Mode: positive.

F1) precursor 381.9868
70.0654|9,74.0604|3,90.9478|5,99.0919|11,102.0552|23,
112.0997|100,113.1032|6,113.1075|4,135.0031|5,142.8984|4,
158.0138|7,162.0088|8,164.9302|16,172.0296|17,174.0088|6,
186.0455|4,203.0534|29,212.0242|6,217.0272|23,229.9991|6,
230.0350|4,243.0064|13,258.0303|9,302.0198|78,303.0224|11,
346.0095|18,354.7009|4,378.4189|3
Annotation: Probably not a sample metabolite as such: iron adduct ion, FeC13H12NO9+. It comes off at 50 s.

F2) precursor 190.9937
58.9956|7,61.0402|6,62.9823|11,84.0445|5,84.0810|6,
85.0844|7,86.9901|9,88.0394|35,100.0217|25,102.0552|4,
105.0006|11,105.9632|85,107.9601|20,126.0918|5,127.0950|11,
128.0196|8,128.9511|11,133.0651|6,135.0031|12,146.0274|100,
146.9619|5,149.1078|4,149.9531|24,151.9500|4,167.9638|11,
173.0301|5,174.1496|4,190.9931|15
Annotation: No formula scored well. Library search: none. It comes off at 50 s.

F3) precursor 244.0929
70.0656|6 <C4H8N+ (C5H6N2O5 lost)>,84.0447|8 <C4H6NO+ (C5H8N2O4 lost)>,84.0809|12 <C5H10N+ (C4H4N2O5 lost)>,96.0447|6 <C5H6NO+ (C4H8N2O4 lost)>,100.0394|10 <C4H6NO2+ (C5H8N2O3 lost)>,
112.0508|64 <C4H6N3O+ (C5H8O4 lost)>,113.0351|6 <C4H5N2O2+ (C5H9NO3 lost)>,120.0448|12 <C7H6NO+ (C2H8N2O4 lost)>,125.0349|93 <C5H5N2O2+ (C4H9NO3 lost)>,126.0666|78 <C5H8N3O+ (C4H6O4 lost)>,
127.0639|11,127.0701|57,128.0712|7,139.0510|7 <C6H7N2O2+ (C3H7NO3 lost)>,140.1072|8 <C8H14NO+ (CN2O4 lost)>,
148.0400|7 <C8H6NO2+ (CH8N2O3 lost)>,151.0508|8 <C7H7N2O2+ (C2H7NO3 lost)>,155.0454|65 <C6H7N2O3+ (C3H7NO2 lost)>,161.9675|8,163.0504|26 <C8H7N2O2+ (CH7NO3 lost)>,
166.0502|12 <C8H8NO3+ (CH6N2O2 lost)>,167.0455|32 <C7H7N2O3+ (C2H7NO2 lost)>,179.0455|42 <C8H7N2O3+ (CH7NO2 lost)>,181.0616|6 <C8H9N2O3+ (CH5NO2 lost)>,191.0457|100 <C9H7N2O3+ (2 H2O + NH3 lost)>,
205.0289|10,209.0562|88 <C9H9N2O4+ (H2O + NH3 lost)>,210.0601|5
Annotation: [M+H]+ of C9H13N3O5; a weak lead is NCC1OC(c2c[nH]c(=O)[nH]c2=O)C(O)C1O or something close to it. It comes off at 51 s.
Possible structures for C9H13N3O5 [M+H]+ (probability): NCC1OC(c2c[nH]c(=O)[nH]c2=O)C(O)C1O (32%); O=c1[nH]cc(C2NC(CO)C(O)C2O)c(=O)[nH]1 (10%); other (58%)

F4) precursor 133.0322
53.0392|2,57.0340|5 <C3H5O+ (C2H4OS lost)>,58.9955|6 <C2H3S+ (C3H6O2 lost)>,61.0111|52 <C2H5S+ (C3H4O2 lost)>,62.0145|1,
70.0655|4,74.0240|5,74.9902|3,75.0266|5 <C3H7S+ (C2H2O2 lost)>,77.0059|4,
85.0109|7 <C4H5S+ (CH4O2 lost)>,85.0286|14 <C4H5O2+ (CH4S lost)>,86.0602|3,86.0966|8,87.0265|100 <C4H7S+ (CH2O2 lost)>,
87.0555|3,88.0298|5,88.0394|3,89.0223|1,89.0420|1,
90.0551|41,91.0213|2,91.0584|2,105.0007|6 <C3H5O2S+ (C2H4 lost)>,105.0371|6 <C4H9OS+ (CO lost)>,
115.0505|2,116.0709|3,133.0322|57 <precursor>
Annotation: Tentatively 3-methylsulfanyloxolan-2-one, CSC1CCOC1=O (C5H8O2S, [M+H]+). It comes off at 51 s.
Possible structures for C5H8O2S [M+H]+ (probability): 3-methylsulfanyloxolan-2-one, CSC1CCOC1=O (56%); other (44%)

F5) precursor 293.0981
60.0449|2,64.9778|1,69.0339|2,74.0604|3,86.0602|6 <C4H8NO+>,
86.0966|13 <C5H12N+>,88.0395|5 <C3H6NO2+>,98.0966|3,102.0551|3,114.0553|7 <C5H8NO2+ (C5H9NO6 lost)>,
127.0394|3,132.0659|67 <C5H10NO3+ (C5H7NO5 lost)>,132.1023|10 <C6H14NO2+ (C4H3NO6 lost)>,133.0693|4,144.1023|5 <C7H14NO2+ (C3H3NO6 lost)>,
158.9643|5,160.0606|100 <C6H10NO4+ from *CCN(CC(=O)O)CC(=O)O>,161.0637|7,163.0618|2,164.9303|10,
180.9044|1,212.1290|4,230.1389|24,247.0924|2,248.1491|4,
258.1339|14,276.1445|40,293.0981|9 <precursor>
Annotation: Likely EDTA, O=C(O)CN(CCN(CC(=O)O)CC(=O)O)CC(=O)O (C10H16N2O8, [M+H]+). It comes off at 53 s.
Possible structures for C10H16N2O8 [M+H]+ (probability): EDTA, O=C(O)CN(CCN(CC(=O)O)CC(=O)O)CC(=O)O (85%); other (15%)

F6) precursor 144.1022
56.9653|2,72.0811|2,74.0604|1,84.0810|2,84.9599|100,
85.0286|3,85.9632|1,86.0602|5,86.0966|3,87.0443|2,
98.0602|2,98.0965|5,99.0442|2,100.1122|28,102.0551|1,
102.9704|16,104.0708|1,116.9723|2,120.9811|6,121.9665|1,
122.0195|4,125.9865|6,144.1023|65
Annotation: Ion formula probably C7H14NO2+. Some main peaks are unassigned, so the spectrum may be mixed. It comes off at 53 s.

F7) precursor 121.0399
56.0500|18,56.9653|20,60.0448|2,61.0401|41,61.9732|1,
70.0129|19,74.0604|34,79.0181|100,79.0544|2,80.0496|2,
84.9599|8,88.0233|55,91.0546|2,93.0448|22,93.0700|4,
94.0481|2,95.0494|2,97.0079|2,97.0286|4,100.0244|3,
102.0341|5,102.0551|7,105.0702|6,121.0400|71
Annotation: Ion formula probably C6H5N2O+. It comes off at 54 s.

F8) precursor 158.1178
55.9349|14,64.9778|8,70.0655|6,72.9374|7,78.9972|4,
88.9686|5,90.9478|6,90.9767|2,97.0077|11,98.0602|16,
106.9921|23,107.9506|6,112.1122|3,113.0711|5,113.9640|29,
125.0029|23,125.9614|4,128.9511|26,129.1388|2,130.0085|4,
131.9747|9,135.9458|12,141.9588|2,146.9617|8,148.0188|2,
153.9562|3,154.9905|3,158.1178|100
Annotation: The ion is C8H16NO2+. Some main peaks are unassigned, so the spectrum may be mixed. It comes off at 55 s.

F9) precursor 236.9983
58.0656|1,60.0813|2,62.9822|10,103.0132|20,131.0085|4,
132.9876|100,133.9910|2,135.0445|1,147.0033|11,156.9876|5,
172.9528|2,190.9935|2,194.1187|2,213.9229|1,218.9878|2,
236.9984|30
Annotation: Likely inorganic or metal-containing ion. This scan alone may not settle the call. It comes off at 56 s.

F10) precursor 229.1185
57.0705|3,70.0656|16 <C4H8N+ (C6H9NO4 lost)>,74.0239|3,82.0654|29 <C5H8N+ (C5H9NO4 lost)>,98.0965|3,
108.8748|3,112.0508|100,113.0478|3,113.0542|19,114.0664|4,
124.0760|33 <C7H10NO+ (C3H7NO3 lost)>,127.0329|5,128.0710|12 <C6H10NO2+ (C4H7NO2 lost)>,135.1357|3,141.1026|15 <C7H13N2O+ (C3H4O3 lost)>,
142.0869|5 <C7H12NO2+ (C3H5NO2 lost)>,144.0656|4,169.0974|10 <C8H13N2O2+ (C2H4O2 lost)>,170.0813|8 <C8H12NO3+ (C2H5NO lost)>,171.9937|3,
183.1138|7 <C9H15N2O2+ (CH2O2 lost)>,186.1067|4,187.1008|4,187.1085|20 <C8H15N2O3+ (C2H2O lost)>,194.0821|4,
195.1380|4,211.1088|4,229.1184|5 <precursor>
Annotation: The ion is C10H17N2O4+. It comes off at 56 s.
Possible structures for C10H16N2O4 [M+H]+ (probability): CC(=O)NCC=CCC(NC(C)=O)C(=O)O (in silico) (14%); other (86%)

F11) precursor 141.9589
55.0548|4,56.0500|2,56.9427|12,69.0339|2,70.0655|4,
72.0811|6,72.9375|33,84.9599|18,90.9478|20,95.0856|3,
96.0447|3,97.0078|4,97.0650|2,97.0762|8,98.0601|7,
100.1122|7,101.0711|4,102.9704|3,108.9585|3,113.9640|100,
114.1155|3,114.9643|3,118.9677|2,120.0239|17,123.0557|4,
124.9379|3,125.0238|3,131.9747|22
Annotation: Likely inorganic or metal-containing ion. It comes off at 57 s.

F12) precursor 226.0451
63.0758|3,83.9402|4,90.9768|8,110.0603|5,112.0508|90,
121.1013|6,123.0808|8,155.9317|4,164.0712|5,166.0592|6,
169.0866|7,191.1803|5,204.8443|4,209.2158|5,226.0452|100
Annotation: By mass alone: 112.0508 C4H6N3O+. No formula scored well. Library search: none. It comes off at 58 s.

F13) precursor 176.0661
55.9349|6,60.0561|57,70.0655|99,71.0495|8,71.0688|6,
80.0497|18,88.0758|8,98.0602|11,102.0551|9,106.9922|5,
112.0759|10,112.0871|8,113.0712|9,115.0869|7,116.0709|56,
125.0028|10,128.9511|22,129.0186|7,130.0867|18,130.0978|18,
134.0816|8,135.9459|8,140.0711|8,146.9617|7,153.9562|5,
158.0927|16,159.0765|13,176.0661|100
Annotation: By mass alone: 129.0186 C5H5O4+, 113.0712 C5H9N2O+, 102.0551 C4H8NO2+, 98.0602 C5H8NO+. No formula scored well. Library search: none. It comes off at 58 s.

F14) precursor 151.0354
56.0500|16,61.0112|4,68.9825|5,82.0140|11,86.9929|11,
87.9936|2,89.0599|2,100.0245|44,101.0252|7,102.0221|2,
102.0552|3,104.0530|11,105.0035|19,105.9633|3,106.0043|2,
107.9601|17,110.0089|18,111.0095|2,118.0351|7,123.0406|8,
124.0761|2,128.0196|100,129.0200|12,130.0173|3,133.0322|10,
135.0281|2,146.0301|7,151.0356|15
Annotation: Probably not a sample metabolite as such: magnesium adduct ion, MgC5H7N2O2+. It comes off at 60 s.

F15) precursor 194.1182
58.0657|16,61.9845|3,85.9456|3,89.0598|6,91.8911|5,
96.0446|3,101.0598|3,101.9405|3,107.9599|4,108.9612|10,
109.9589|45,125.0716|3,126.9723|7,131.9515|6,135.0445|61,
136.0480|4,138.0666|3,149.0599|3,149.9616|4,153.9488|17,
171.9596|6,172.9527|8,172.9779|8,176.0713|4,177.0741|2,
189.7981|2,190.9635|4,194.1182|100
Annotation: Ion formula probably C11H16NO2+. It comes off at 62 s.

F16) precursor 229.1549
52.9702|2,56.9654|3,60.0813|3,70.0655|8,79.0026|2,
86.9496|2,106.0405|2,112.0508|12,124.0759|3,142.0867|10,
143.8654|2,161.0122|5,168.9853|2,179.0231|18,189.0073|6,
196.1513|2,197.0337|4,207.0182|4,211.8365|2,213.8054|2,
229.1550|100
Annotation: Ion formula probably C11H21N2O3+. It comes off at 63 s.

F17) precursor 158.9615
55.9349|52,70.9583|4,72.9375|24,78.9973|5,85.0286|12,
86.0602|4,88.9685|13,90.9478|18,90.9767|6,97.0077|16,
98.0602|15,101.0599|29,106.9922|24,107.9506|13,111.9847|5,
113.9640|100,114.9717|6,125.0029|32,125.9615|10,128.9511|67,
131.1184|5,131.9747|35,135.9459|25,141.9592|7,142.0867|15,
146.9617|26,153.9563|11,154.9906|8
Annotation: Likely inorganic or metal-containing ion. It comes off at 63 s.

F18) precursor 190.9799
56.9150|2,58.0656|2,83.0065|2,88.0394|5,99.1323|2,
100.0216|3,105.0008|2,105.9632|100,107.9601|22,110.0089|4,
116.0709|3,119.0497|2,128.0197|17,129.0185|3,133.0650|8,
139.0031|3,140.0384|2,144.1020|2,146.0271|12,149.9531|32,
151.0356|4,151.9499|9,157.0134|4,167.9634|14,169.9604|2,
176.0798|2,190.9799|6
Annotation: Likely inorganic or metal-containing ion. This scan alone may not settle the call. It comes off at 63 s.

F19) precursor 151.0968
56.0501|1,68.9826|2,82.0140|6,86.9928|5,89.0598|100 <C4H9O2+ from *CCOCCO>,
90.0632|5,100.0245|23,101.0254|3,102.0220|2,104.0530|1,
105.0035|9,106.0043|1,107.0011|1,107.0705|3,107.9601|7,
110.0089|8,110.0351|2,118.0352|4,123.0406|3,124.0761|11,
128.0196|47,129.0201|6,130.0173|3,130.0867|2,133.0321|2,
133.0863|3,146.0302|5,151.0967|3 <precursor>
Annotation: Likely Triethylene glycol, OCCOCCOCCO (C6H14O4, [M+H]+). Class: Organooxygen compounds. It comes off at 64 s.
Possible structures for C6H14O4 [M+H]+ (probability): Triethylene glycol, OCCOCCOCCO (78%); other (22%)

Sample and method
Organism or sample type: Rattus norvegicus
Instrument: Q Exactive
Sex: male
Data set: Nicotine Feeding Response Metabolomics
Keywords: nicotine, untargetted metabolomics
